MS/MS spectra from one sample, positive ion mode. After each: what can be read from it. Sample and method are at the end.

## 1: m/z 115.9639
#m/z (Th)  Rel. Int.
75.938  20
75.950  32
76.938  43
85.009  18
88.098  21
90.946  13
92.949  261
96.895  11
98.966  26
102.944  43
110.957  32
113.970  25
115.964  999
Reads as inorganic or metal-containing ion. Confidence 0.80. Eluted at 14.8 min.

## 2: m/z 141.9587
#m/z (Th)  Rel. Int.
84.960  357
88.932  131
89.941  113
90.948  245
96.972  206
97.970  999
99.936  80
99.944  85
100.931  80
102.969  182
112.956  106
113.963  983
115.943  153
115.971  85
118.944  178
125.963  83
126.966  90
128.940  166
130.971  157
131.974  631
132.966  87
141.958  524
Reads as inorganic or metal-containing ion. Confidence 0.80. Eluted at 14.8 min.

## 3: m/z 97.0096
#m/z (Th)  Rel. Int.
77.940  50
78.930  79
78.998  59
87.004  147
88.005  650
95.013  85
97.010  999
Ion formula C2H3F2O2+; adduct and structure open. A better scan would help confirm this. Eluted at 14.7 min.

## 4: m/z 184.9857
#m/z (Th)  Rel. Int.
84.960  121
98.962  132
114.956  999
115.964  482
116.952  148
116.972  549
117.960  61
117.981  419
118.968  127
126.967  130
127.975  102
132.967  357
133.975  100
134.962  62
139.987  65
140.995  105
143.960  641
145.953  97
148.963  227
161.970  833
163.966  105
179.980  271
Reads as inorganic or metal-containing ion. Confidence 0.80. Eluted at 14.7 min.

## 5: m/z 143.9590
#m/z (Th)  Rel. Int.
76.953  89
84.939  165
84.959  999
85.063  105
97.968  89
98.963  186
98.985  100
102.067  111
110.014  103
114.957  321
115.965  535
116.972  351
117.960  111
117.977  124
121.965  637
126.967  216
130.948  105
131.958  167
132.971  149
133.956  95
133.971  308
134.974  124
Reads as inorganic or metal-containing ion. Confidence 0.80. Eluted at 14.8 min.

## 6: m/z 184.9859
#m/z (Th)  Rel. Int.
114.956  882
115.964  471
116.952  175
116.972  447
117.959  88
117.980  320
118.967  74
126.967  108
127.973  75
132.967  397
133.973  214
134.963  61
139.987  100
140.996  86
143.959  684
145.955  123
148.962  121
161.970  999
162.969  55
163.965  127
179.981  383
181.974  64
Reads as inorganic or metal-containing ion. Confidence 0.80. Eluted at 14.7 min.

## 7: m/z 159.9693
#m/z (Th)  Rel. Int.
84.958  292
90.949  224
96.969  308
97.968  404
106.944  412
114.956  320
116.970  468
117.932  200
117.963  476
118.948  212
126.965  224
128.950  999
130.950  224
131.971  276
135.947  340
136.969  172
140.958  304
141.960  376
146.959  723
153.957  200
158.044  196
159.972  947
Reads as inorganic or metal-containing ion. Confidence 0.65. Eluted at 14.8 min.

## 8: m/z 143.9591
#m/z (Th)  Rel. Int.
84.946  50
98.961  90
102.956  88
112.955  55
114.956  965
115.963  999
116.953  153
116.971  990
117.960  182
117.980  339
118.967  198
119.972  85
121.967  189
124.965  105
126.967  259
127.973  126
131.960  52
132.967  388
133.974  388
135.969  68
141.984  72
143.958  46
Reads as inorganic or metal-containing ion. Confidence 0.80. Eluted at 14.7 min.

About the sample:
Species: Homo sapiens
Acquired on: maXis 4G
Preparation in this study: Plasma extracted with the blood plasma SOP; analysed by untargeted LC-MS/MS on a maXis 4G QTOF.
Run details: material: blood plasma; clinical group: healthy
Title: Nobel twin study blood plasma
